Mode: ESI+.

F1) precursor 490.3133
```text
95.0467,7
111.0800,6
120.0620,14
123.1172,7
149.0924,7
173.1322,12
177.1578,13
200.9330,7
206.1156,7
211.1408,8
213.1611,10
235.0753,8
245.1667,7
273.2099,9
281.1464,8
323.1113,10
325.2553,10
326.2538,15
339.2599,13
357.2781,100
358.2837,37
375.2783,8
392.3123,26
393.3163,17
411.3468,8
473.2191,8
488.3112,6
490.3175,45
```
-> Small ions: 173.1322 C13H17+, 123.1172 C9H15+. Eluted at 267 s.

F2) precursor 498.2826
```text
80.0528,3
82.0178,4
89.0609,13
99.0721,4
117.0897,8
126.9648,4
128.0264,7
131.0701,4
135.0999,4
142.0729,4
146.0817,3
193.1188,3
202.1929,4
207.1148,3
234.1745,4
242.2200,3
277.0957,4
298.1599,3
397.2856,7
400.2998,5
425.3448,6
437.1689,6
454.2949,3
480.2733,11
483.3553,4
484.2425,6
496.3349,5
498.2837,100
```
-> Tentative composition C27H41NNaO6+. This scan alone may not settle the call. Eluted at 260 s.

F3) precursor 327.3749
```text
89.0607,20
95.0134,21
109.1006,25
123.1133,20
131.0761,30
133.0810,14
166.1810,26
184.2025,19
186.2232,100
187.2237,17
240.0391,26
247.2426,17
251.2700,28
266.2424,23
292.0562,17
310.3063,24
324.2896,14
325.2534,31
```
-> Small ions: 109.1006 C8H13+, 95.0134 C5H3O2+. Eluted at 422 s.

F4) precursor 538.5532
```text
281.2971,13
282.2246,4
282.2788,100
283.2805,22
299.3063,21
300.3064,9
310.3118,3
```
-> Ranked ion formulas (unconfirmed): C35H72NO2+ (score 0.20, explains 28%). Eluted at 630 s.

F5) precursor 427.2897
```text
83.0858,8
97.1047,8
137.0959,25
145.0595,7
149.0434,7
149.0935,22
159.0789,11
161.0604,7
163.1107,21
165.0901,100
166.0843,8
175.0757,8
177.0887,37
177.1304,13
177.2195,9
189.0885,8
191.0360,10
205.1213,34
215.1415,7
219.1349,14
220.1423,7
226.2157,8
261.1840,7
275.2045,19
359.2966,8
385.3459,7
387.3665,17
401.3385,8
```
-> Small ions: 145.0595 C5H9N2O3+, 83.0858 C6H11+. Eluted at 564 s.

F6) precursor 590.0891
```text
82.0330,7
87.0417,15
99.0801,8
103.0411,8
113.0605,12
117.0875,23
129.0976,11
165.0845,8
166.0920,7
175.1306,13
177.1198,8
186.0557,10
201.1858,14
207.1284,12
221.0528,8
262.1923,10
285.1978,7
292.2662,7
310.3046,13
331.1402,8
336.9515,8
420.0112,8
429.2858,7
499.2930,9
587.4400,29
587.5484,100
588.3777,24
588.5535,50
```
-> Tentative composition C16H26N5O15P2+. Eluted at 549 s.

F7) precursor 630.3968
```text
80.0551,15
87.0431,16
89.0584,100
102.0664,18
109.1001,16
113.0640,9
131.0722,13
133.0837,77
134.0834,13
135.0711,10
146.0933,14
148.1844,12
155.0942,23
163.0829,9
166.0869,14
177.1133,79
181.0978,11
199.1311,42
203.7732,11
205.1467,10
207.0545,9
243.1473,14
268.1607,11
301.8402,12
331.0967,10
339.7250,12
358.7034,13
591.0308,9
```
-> Small ions: 166.0869 C9H12NO2+, 87.0431 C4H7O2+. Eluted at 249 s.

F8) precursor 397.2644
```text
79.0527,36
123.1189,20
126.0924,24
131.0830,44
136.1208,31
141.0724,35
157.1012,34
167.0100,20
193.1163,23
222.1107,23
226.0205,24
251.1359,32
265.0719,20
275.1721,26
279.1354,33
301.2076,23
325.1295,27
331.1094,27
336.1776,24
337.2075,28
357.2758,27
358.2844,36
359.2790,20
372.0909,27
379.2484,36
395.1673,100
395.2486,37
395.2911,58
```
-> Small ions: 157.1012 C12H13+. Eluted at 270 s.

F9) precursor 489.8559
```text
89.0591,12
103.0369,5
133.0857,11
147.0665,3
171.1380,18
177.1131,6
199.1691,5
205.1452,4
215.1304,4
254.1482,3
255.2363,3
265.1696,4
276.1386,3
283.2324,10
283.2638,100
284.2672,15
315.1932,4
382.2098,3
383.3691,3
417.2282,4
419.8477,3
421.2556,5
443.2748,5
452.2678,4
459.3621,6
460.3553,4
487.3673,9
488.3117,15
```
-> Small ions: 171.1380 C10H19O2+, 89.0591 C4H9O2+. Eluted at 438 s.

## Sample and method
Sample origin: Homo sapiens
Mass spectrometer: maXis
Preparation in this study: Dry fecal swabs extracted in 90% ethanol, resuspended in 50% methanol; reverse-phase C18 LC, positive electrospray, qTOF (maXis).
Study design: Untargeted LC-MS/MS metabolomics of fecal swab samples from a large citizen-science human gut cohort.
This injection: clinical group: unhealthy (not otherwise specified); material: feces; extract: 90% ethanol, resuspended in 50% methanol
Data set: AmericanGut3K dataset
MassIVE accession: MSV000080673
